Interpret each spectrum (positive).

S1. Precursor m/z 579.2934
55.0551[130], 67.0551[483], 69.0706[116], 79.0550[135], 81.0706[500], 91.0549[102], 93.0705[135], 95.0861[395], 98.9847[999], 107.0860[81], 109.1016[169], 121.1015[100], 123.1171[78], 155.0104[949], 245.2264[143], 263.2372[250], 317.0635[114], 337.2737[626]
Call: Ion formula probably C27H48O11P+. Class: Glycerophospholipids. Estimated probability 0.81. Energy setting: 27.5.

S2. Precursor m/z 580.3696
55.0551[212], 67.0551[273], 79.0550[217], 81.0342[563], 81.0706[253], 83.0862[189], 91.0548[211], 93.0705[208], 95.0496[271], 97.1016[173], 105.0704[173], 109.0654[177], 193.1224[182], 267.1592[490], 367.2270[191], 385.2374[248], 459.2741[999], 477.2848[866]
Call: By mass alone: 109.0654 C7H9O+, 105.0704 C8H9+, 97.1016 C7H13+, 95.0496 C6H7O+, 93.0705 C7H9+, 91.0548 C7H7+. Commonly read as 91.0548 (benzyl or tropylium), though other structures fit. No formula scored well. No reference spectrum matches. Energy setting: 27.5.

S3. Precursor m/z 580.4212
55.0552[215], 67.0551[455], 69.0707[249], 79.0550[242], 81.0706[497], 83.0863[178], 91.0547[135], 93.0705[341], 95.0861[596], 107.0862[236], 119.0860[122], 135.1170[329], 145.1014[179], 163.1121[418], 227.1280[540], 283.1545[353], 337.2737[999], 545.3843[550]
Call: Precursor loses H2O + NH3 to 545.3843. Ion formula probably C33H58NO7+. Energy setting: 27.5.

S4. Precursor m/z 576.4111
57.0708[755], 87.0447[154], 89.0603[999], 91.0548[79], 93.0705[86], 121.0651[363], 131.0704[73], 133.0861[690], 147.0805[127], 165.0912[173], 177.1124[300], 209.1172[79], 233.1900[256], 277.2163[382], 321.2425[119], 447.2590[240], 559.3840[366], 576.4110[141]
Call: Precursor loses NH3 to 559.3840. [M+NH4]+ of C30H54O9; best candidate, uncertain: Anapoe-X-114, CC(C)(C)CC(C)(C)c1ccc(OCCOCCOCCOCCOCCOCCOCCOCCO)cc1. Estimated probability 0.54. Energy setting: 27.5.
Chance of each structure for C30H54O9 [M+NH4]+: 54% Anapoe-X-114, CC(C)(C)CC(C)(C)c1ccc(OCCOCCOCCOCCOCCOCCOCCOCCO)cc1; 11% CCCCCCCCc1ccc(OCCOCCOCCOCCOCCOCCOCCOCCO)cc1; 35% other

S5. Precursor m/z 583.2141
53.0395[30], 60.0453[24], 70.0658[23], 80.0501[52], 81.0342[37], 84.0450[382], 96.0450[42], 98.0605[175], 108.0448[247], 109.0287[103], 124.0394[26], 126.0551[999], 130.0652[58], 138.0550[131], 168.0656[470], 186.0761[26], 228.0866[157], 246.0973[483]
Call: Ion formula probably C26H35N2O13+. Estimated probability 0.84. Energy setting: 27.5.

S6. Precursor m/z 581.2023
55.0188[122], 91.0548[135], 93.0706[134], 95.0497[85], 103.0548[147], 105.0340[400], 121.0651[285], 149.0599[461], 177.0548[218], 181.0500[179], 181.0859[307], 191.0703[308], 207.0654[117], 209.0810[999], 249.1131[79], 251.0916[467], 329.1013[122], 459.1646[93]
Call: Candidate ion formulas, none certain: C31H33O11+ (92% of fragment height). The first would be C31H32O11 as [M+H]+. Under C31H33O11+: fragment formulas: 251.0916 C13H15O5+, 209.0810 C11H13O4+, 149.0599 C9H9O2+. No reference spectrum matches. Energy setting: 27.5.

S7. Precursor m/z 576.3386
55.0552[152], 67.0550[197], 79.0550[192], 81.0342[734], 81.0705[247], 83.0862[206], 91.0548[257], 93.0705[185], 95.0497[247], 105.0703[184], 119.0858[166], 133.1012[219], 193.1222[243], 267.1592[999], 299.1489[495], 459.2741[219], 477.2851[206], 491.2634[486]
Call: By mass alone: 133.1012 C10H13+, 119.0858 C9H11+, 105.0703 C8H9+, 95.0497 C6H7O+, 93.0705 C7H9+, 91.0548 C7H7+, 83.0862 C6H11+. Commonly read as 91.0548 (benzyl or tropylium), though other structures fit. No formula scored well. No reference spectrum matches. Energy setting: 27.5.

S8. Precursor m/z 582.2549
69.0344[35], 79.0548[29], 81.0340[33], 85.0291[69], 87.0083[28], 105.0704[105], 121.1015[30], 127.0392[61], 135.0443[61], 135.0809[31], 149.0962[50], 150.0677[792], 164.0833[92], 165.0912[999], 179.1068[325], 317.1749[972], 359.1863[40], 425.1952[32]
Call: By mass alone: 165.0912 C10H13O2+, 127.0392 C6H7O3+, 105.0704 C8H9+. Candidate ion formulas, none certain: C28H40NO12+ (93% of fragment height). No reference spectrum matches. Energy setting: 27.5.

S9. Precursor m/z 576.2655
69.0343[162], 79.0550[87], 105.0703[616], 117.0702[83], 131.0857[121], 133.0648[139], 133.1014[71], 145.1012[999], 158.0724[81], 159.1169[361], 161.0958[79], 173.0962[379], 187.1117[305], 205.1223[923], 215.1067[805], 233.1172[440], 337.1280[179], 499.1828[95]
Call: Fragments: 233.1172 C14H17O3+, 215.1067 C14H15O2+, 205.1223 C13H17O2+, 173.0962 C12H13O+, 145.1012 C11H13+, 105.0703 C8H9+. Likely formula C26H38O13 ([M+NH4]+, ion C26H42NO13+). Estimated probability 0.89. Energy setting: 27.5.

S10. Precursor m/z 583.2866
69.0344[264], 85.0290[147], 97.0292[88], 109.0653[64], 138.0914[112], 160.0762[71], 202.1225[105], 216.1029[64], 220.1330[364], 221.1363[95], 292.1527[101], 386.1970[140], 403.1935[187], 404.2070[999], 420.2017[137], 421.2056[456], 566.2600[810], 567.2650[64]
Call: Precursor loses NH3 to 566.2600. Ion formula probably C28H43N2O11+. Estimated probability 0.82. Energy setting: 27.5.

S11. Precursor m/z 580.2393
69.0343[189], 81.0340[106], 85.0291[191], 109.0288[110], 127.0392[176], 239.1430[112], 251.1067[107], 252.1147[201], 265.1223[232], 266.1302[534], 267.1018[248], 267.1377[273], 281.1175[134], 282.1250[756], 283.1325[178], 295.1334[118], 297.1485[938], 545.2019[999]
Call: Precursor loses H2O + NH3 to 545.2019. Ion formula probably C28H38NO12+. Estimated probability 0.83. Energy setting: 27.5.

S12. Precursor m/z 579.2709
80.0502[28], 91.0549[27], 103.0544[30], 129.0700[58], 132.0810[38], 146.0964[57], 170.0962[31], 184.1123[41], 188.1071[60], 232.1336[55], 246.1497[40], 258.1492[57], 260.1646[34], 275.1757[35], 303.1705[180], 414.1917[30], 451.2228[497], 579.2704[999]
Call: By mass alone: 170.0962 C12H12N+, 146.0964 C10H12N+, 132.0810 C9H10N+, 129.0700 C10H9+, 103.0544 C8H7+. No formula scored well. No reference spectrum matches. Energy setting: 27.5.

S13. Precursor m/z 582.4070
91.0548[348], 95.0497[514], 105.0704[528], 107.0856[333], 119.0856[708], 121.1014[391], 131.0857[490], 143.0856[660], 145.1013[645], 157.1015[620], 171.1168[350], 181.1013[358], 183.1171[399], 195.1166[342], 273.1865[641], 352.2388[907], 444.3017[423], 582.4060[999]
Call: By mass alone: 157.1015 C12H13+, 145.1013 C11H13+, 143.0856 C11H11+, 131.0857 C10H11+, 121.1014 C9H13+, 119.0856 C9H11+, 105.0704 C8H9+, 95.0497 C6H7O+. No formula scored well. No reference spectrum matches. Energy setting: 27.5.

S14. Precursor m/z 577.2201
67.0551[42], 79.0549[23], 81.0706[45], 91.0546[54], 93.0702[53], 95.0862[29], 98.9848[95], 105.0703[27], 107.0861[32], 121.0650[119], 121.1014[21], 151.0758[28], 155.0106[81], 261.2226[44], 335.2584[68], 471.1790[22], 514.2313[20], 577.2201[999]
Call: By mass alone: 151.0758 C9H11O2+, 121.1014 C9H13+, 121.0650 C8H9O+, 107.0861 C8H11+, 105.0703 C8H9+, 95.0862 C7H11+, 93.0702 C7H9+, 91.0546 C7H7+. Commonly read as 91.0546 (benzyl or tropylium), though other structures fit. No formula scored well. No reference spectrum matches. Energy setting: 27.5.

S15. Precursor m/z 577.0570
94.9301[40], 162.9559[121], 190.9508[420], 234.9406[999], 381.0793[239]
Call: Likely inorganic or metal-containing ion. Estimated probability 0.65. Energy setting: 27.5.

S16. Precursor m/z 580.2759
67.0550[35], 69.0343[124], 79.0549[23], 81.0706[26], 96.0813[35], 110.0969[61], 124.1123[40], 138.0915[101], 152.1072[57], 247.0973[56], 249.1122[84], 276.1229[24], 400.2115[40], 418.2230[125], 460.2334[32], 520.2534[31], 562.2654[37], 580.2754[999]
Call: Precursor loses H2O to 562.2654, C6H10O5 to 418.2230, C6H12O6 to 400.2115. Likely formula C29H41NO11 ([M+H]+, ion C29H42NO11+). Estimated probability 0.77. Energy setting: 27.5.

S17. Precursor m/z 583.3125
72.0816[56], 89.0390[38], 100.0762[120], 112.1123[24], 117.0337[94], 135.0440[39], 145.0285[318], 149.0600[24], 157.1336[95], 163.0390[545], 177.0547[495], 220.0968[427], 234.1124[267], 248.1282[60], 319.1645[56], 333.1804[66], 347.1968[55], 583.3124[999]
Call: Fragments: 177.0547 C10H9O3+, 163.0390 C9H7O3+. Likely formula C31H42N4O7 ([M+H]+, ion C31H43N4O7+). Estimated probability 0.85. Energy setting: 27.5.
Chance of each structure for C31H42N4O7 [M+H]+: 11% COc1cc(C=CC(=O)OCC(C)N2CC(C)C(CN(C)C)Oc3c(NC(=O)NC(C)C)cccc3C2=O)ccc1O (in silico); 89% other

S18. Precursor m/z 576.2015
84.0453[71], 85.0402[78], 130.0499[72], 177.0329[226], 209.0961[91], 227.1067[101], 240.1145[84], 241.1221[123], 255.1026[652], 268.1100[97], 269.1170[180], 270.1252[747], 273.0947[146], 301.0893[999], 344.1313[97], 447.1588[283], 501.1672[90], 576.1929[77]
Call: Precursor loses C5H7NO3 to 447.1588. By mass alone: 130.0499 C5H8NO3+, 85.0402 C3H5N2O+. No formula scored well. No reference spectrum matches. Energy setting: 27.5.

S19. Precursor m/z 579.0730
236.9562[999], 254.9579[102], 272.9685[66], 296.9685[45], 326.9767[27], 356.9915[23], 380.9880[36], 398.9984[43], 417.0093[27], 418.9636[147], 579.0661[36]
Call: Likely inorganic or metal-containing ion. Estimated probability 0.65. Energy setting: 27.5.

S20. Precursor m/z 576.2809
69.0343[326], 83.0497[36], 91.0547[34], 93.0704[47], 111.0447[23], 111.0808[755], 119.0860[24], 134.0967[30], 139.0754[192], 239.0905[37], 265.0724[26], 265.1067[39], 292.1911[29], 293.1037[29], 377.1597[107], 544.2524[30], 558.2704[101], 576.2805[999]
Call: Precursor loses H2O to 558.2704. Ion formula probably C30H42NO10+. Estimated probability 0.63. Energy setting: 27.5.

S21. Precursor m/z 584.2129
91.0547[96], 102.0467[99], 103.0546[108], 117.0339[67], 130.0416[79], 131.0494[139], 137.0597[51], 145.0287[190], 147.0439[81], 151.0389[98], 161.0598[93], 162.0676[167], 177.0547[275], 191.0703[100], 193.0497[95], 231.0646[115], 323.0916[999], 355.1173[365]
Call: Ion formula probably C30H34NO11+. Estimated probability 0.63. Energy setting: 27.5.

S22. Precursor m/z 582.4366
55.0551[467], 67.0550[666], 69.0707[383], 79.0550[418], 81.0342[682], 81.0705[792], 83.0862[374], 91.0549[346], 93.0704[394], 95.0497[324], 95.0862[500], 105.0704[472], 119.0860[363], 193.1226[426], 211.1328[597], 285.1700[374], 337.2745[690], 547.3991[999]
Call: Precursor loses H2O + NH3 to 547.3991. Ion formula probably C33H60NO7+. Energy setting: 27.5.

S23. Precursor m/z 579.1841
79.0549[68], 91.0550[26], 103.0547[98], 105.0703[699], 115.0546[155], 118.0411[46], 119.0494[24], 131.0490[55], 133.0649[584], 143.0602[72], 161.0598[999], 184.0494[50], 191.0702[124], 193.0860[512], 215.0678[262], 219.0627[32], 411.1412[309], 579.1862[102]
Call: By mass alone: 143.0602 C9H7N2+, 115.0546 C9H7+, 105.0703 C8H9+, 103.0547 C8H7+. No formula scored well. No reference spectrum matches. Energy setting: 27.5.

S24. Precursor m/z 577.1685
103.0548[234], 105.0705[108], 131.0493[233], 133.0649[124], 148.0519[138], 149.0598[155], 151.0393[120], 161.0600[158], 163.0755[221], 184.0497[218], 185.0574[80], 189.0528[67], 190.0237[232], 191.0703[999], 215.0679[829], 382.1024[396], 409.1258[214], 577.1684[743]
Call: By mass alone: 105.0705 C8H9+, 103.0548 C8H7+. Candidate ion formulas, none certain: C24H34O14P+ (97% of fragment height); C29H30NaO11+ (100% of fragment height). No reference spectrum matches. Energy setting: 27.5.

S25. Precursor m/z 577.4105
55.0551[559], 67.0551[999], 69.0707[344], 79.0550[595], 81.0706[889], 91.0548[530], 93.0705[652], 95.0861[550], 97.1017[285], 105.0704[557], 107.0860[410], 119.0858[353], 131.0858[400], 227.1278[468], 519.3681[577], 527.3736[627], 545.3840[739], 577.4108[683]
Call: Precursor loses CH4O to 545.3840. Likely formula C34H56O7 ([M+H]+, ion C34H57O7+). Estimated probability 0.75. Energy setting: 27.5.

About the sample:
Study organism: Stemona japonica
Acquired on: Q Exactive
Title: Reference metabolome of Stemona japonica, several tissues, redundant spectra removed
